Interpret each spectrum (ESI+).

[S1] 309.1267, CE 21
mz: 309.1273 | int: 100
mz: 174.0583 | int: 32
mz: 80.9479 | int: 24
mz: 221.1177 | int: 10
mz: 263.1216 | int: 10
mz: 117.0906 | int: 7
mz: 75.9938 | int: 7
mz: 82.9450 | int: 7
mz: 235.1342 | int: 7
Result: Neutral losses: CH2O2 to 263.1216. No confident formula. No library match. The spectrum may be mixed. RT 1.8 min.

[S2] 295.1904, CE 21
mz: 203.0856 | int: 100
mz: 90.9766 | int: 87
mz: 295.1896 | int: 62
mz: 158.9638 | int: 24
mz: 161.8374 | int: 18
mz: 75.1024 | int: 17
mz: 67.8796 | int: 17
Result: Tentative composition C17H27O4+. This ion alone may not settle the call. Some main peaks are unassigned, so the spectrum may be mixed. The spectrum may be mixed. RT 0.9 min.

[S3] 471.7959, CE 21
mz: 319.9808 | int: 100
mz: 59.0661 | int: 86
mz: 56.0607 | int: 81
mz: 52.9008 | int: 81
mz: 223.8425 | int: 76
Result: Reads as inorganic or metal-containing ion. RT 0.1 min.

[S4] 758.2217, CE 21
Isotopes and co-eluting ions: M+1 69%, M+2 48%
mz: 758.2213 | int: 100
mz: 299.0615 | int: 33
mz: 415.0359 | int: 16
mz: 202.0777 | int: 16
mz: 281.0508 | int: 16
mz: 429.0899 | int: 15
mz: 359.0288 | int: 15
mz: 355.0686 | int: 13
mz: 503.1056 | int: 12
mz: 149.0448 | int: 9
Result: No confident formula. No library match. RT 1.2 min.

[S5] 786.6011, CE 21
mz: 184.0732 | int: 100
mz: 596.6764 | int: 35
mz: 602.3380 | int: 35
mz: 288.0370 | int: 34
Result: Tentative composition C44H85NO8P+. RT 0.4 min.

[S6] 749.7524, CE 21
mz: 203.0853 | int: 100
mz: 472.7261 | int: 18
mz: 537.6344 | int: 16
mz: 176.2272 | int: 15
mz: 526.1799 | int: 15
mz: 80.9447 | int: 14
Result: Formula candidates: C53H97O+ (34% of fragment height). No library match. RT 1.5 min.

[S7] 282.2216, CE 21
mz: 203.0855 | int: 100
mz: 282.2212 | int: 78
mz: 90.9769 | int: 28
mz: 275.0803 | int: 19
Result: Tentative composition C20H28N+. Some main peaks are unassigned, so the spectrum may be mixed. The spectrum may be mixed. RT 0.8 min.

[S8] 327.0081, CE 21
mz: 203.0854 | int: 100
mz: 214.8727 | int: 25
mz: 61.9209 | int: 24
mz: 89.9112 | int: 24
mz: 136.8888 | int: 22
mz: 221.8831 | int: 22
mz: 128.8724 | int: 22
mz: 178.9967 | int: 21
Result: Reads as inorganic or metal-containing ion. RT 1.3 min.

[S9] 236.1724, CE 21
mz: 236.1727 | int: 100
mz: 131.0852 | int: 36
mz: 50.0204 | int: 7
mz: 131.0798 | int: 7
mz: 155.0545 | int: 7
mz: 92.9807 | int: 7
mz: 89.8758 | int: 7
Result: Composition C15H23O2+; not identified further. The selected precursor is its M+1 isotope peak. RT 1.2 min.

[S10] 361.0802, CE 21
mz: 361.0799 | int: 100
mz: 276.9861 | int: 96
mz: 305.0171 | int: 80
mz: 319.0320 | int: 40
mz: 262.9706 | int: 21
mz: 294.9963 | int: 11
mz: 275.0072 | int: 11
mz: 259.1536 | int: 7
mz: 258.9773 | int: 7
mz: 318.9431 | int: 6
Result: Reads as metal adduct ion. RT 2.2 min.

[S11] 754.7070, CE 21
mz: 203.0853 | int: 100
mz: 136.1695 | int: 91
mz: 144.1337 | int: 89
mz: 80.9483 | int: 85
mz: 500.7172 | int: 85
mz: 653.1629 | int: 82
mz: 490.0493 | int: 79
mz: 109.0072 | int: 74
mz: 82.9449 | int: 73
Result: Tentative composition C50H92NO3+. This scan alone may not settle the call. Some main peaks are unassigned, so the spectrum may be mixed. RT 1.8 min.

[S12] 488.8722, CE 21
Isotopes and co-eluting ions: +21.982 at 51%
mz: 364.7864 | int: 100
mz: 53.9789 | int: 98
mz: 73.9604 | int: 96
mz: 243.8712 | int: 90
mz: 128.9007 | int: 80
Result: Reads as inorganic or metal-containing ion. RT 0.3 min.

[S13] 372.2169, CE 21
mz: 202.0778 | int: 100 | id: C16H10+•
mz: 356.0704 | int: 33
mz: 286.0090 | int: 17
mz: 316.3777 | int: 17
mz: 170.9926 | int: 15
mz: 115.0536 | int: 14 | id: C9H7+
mz: 194.1667 | int: 14
Result: Tentative composition C22H30NO4+. RT 0.3 min.

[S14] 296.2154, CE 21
mz: 296.2155 | int: 100 | id: C16H30N3S+ precursor
mz: 207.1855 | int: 58 | id: C13H23N2+
mz: 125.1073 | int: 25 | id: C7H13N2+
mz: 50.9550 | int: 7
mz: 88.9647 | int: 6
mz: 200.8669 | int: 6
Result: Tentative composition C16H30N3S+. RT 1.4 min.

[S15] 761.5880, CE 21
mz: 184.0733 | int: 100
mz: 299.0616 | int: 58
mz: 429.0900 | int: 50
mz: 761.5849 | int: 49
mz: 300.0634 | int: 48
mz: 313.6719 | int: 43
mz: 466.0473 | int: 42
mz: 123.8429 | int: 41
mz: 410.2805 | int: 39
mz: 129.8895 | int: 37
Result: Tentative composition C42H83NO8P+. The selected precursor is its M+1 isotope peak. The spectrum may be mixed. RT 0.5 min.

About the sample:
Sample origin: Homo sapiens; human cytomegalovirus
MS platform: Thermo Orbitrap Exploris 240
Treatment: HCMV infection with vehicle (water)
Method: positive mode, reversed phase C18
Strain: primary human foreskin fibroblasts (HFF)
Material: cultured primary fibroblast cells
Time: 72 hours post infection
Sample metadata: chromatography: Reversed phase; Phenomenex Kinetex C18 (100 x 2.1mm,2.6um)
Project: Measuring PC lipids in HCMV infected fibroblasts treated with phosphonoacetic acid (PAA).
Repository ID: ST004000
